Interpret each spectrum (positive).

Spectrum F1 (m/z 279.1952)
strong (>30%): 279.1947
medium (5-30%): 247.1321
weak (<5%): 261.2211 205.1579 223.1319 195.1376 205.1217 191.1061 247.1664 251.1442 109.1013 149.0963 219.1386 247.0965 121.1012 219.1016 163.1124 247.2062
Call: Ion formula probably C17H27O3+. Observed at 10.2 min.

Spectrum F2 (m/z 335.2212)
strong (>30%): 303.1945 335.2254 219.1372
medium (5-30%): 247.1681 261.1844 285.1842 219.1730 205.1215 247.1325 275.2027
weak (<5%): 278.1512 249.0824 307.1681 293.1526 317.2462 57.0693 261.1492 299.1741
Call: Likely formula C20H30O4 ([M+H]+, ion C20H31O4+). Observed at 10.2 min.
Peaks:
- 205.1215 = C13H17O2+
- 219.1372 = C14H19O2+
- 219.1730 = C15H23O+
- 247.1325 = C15H19O3+
- 247.1681 = C16H23O2+
- 261.1844 = C17H25O2+
- 285.1842 = C19H25O2+
- 303.1945 = C19H27O3+

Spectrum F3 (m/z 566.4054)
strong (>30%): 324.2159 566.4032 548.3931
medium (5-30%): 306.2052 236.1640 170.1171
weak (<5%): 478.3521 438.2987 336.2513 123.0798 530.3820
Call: Ion formula probably C32H56NO7+. This scan alone may not settle the call. Observed at 8.2 min.
Peaks:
- 170.1171 = C9H16NO2+
- 236.1640 = C14H22NO2+
- 306.2052 = C18H28NO3+
- 324.2159 = C18H30NO4+
- 478.3521 = C28H48NO5+
- 548.3931 = C32H54NO6+
- 566.4032 = C32H56NO7+ (precursor)

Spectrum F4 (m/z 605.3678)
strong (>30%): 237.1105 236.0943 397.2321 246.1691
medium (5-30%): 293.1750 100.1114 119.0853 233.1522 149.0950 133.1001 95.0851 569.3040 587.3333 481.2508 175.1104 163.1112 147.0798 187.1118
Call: Composition C34H53O9+; not identified further. Another ion of the same compound would help confirm this. Observed at 9.8 min.

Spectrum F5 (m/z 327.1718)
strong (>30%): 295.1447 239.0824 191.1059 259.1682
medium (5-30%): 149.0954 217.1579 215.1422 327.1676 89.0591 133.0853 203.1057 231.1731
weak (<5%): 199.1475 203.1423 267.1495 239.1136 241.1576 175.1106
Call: Mass differences fit CH4O to 295.1447. Ranked ion formulas (unconfirmed): C17H28O4P+ (score 0.72, explains 95%). If right, neutral C17H27O4P, [M+H]+. Under C17H28O4P+: main product ions: 295.1447 C16H24O3P+, 239.0824 C12H16O3P+, 231.1731 C16H23O+, 217.1579 C15H21O+, 215.1422 C15H19O+, 199.1475 C15H19+, 149.0954 C10H13O+. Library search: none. Observed at 10.1 min.

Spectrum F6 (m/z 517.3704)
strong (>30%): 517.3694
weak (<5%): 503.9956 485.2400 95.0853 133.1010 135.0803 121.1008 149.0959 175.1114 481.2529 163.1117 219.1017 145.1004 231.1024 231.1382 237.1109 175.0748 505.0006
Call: Likely formula C26H54O8 ([M+Na]+, ion C26H54NaO8+). Another ion of the same compound would help confirm this. Observed at 10.1 min.
Peaks:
- 95.0853 = C7H11+
- 121.1008 = C9H13+
- 133.1010 = C10H13+
- 135.0803 = C9H11O+
- 145.1004 = C11H13+
- 149.0959 = C10H13O+
- 163.1117 = C11H15O+
- 175.0748 = C11H11O2+
- 175.1114 = C12H15O+
- 517.3694 = C26H54NaO8+ (precursor)

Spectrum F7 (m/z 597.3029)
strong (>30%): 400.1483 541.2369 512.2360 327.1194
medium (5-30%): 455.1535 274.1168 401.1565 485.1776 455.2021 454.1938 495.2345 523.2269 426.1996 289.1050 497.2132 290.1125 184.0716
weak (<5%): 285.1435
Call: No confident formula. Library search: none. Observed at 10.0 min.

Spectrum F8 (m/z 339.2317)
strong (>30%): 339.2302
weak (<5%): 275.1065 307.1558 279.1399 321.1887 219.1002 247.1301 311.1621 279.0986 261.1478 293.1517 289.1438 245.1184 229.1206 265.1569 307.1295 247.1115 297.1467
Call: No confident formula. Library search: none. Observed at 8.3 min.

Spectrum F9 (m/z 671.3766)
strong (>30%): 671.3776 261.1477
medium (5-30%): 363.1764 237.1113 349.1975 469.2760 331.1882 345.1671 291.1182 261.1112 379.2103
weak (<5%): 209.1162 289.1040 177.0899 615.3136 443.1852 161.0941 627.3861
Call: Likely formula C36H56O10 ([M+Na]+, ion C36H56NaO10+). This scan alone may not settle the call. Observed at 10.3 min.
Peaks:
- 177.0899 = C11H13O2+
- 209.1162 = C12H17O3+
- 237.1113 = C13H17O4+
- 261.1112 = C15H17O4+
- 261.1477 = C16H21O3+
- 289.1040 = C14H18NaO5+
- 291.1182 = C14H20NaO5+
- 331.1882 = C20H27O4+
- 349.1975 = C18H30NaO5+
- 363.1764 = C18H28NaO6+
- 379.2103 = C21H31O6+
- 469.2760 = C23H42NaO8+
- 671.3776 = C36H56NaO10+ (precursor)

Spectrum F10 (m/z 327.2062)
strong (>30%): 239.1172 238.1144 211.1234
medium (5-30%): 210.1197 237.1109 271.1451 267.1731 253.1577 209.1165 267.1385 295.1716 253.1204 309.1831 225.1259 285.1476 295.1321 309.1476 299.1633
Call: No confident formula. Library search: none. Observed at 9.1 min.

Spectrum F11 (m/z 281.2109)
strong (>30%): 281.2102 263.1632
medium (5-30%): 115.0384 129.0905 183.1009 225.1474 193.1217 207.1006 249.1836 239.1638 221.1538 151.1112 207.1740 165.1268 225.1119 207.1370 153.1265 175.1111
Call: Likely formula C17H28O3 ([M+H]+, ion C17H29O3+). Observed at 8.7 min.
Peaks:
- 115.0384 = C5H7O3+
- 129.0905 = C7H13O2+
- 151.1112 = C10H15O+
- 153.1265 = C10H17O+
- 165.1268 = C11H17O+
- 183.1009 = C10H15O3+
- 193.1217 = C12H17O2+
- 207.1370 = C13H19O2+
- 207.1740 = C14H23O+
- 225.1474 = C13H21O3+
- 239.1638 = C14H23O3+
- 249.1836 = C16H25O2+
- 281.2102 = C17H29O3+ (precursor)

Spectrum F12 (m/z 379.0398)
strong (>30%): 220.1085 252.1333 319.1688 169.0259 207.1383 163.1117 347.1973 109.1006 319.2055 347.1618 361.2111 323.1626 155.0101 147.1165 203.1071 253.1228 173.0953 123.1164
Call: By mass alone: 147.1165 C11H15+, 123.1164 C9H15+, 109.1006 C8H13+. No confident formula. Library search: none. Observed at 10.0 min.

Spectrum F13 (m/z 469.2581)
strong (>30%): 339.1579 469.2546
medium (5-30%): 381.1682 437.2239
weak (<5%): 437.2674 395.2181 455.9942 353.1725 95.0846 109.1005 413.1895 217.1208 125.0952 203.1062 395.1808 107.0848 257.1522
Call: Ion formula probably C28H37O6+. Observed at 9.7 min.
Peaks:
- 339.1579 = C21H23O4+
- 381.1682 = C23H25O5+
- 469.2546 = C28H37O6+ (precursor)

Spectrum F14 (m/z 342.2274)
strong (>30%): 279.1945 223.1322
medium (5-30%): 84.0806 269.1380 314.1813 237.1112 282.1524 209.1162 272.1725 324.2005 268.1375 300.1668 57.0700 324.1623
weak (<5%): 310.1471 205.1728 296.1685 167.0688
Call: Ion formula probably C18H32NO5+. Observed at 8.8 min.
Peaks:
- 57.0700 = C4H9+
- 84.0806 = C5H10N+
- 209.1162 = C12H17O3+
- 223.1322 = C13H19O3+
- 269.1380 = C14H21O5+
- 279.1945 = C17H27O3+

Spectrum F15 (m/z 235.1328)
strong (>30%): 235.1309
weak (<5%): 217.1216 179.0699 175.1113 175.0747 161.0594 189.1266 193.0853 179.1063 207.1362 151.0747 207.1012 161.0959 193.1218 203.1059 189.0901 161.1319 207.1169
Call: Likely formula C14H18O3 ([M+H]+, ion C14H19O3+). This scan alone may not settle the call. Observed at 8.5 min.
Peaks:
- 151.0747 = C9H11O2+
- 161.0594 = C10H9O2+
- 161.0959 = C11H13O+
- 161.1319 = C12H17+
- 175.0747 = C11H11O2+
- 175.1113 = C12H15O+
- 179.0699 = C10H11O3+
- 179.1063 = C11H15O2+
- 189.0901 = C12H13O2+
- 189.1266 = C13H17O+
- 193.0853 = C11H13O3+
- 193.1218 = C12H17O2+
- 203.1059 = C13H15O2+
- 207.1012 = C12H15O3+
- 207.1362 = C13H19O2+
- 217.1216 = C14H17O2+
- 235.1309 = C14H19O3+ (precursor)

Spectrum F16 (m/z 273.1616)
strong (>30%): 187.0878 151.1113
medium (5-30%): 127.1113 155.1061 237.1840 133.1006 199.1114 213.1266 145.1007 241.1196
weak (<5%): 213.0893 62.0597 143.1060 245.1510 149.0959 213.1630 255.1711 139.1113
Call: Mass differences fit HCl to 237.1840. By mass alone: 155.1061 C9H15O2+, 151.1113 C10H15O+, 145.1007 C11H13+, 133.1006 C10H13+, 127.1113 C8H15O+. No confident formula. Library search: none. Observed at 8.5 min.

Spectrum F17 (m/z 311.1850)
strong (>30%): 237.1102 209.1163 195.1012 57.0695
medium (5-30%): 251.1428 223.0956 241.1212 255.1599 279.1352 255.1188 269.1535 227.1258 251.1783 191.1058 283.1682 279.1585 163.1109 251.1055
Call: Ion formula probably C17H27O5+. Observed at 9.7 min.
Peaks:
- 57.0695 = C4H9+
- 163.1109 = C11H15O+
- 191.1058 = C12H15O2+
- 195.1012 = C11H15O3+
- 209.1163 = C12H17O3+
- 223.0956 = C12H15O4+
- 237.1102 = C13H17O4+
- 241.1212 = C16H17O2+
- 279.1585 = C16H23O4+

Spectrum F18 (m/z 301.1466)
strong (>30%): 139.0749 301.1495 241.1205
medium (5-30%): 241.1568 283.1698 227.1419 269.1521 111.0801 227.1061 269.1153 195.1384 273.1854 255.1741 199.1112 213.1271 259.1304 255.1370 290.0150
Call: By mass alone: 139.0749 C8H11O2+, 111.0801 C7H11O+. No confident formula. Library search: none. Observed at 9.0 min.

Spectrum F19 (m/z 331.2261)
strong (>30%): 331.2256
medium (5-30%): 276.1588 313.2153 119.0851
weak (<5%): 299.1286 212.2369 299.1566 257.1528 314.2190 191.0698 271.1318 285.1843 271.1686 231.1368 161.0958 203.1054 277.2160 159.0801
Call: Mass differences fit H2O to 313.2153. By mass alone: 119.0851 C9H11+. No confident formula. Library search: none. Observed at 9.1 min.

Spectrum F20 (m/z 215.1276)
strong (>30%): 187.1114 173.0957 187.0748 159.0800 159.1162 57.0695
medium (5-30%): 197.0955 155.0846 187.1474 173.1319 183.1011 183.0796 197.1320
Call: Ion formula probably C11H19O4+. Another ion of the same compound would help confirm this. Observed at 8.4 min.

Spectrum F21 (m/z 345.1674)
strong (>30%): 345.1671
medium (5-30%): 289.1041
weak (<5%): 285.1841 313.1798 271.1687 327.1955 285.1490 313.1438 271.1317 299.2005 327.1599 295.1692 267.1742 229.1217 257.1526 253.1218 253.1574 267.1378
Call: Composition C18H26NaO5+; not identified further. Another ion of the same compound would help confirm this. Observed at 9.2 min.

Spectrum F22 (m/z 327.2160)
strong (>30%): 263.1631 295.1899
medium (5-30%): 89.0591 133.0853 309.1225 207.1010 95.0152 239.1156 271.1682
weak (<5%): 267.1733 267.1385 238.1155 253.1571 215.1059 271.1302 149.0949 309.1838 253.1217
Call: Ion formula probably C18H31O5+. Another ion of the same compound would help confirm this. Observed at 9.8 min.
Peaks:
- 263.1631 = C16H23O3+
- 295.1899 = C17H27O4+

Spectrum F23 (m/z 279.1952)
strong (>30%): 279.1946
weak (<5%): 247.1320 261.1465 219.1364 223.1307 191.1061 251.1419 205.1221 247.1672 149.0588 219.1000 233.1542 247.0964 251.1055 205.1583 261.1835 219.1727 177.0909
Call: Ion formula probably C17H27O3+. Observed at 8.9 min.

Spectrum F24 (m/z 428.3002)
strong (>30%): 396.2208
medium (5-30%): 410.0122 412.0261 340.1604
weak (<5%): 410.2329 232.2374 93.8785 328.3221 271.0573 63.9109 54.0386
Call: Ion formula probably C23H42NO6+. Another ion of the same compound would help confirm this. Observed at 9.9 min.

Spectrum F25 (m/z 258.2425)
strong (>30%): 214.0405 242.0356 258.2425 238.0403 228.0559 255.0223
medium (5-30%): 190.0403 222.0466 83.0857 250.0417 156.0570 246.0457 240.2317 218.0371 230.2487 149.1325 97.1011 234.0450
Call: Ion formula probably C15H32NO2+. Observed at 9.6 min.

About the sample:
Source given for the study: environmental samples
Instrument: LTQ Orbitrap Elite
This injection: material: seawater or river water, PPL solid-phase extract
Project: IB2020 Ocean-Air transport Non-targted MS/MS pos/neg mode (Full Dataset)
Tags: Non-targted MS/MS, DOM, Aerosols, Anthropogenic pollution
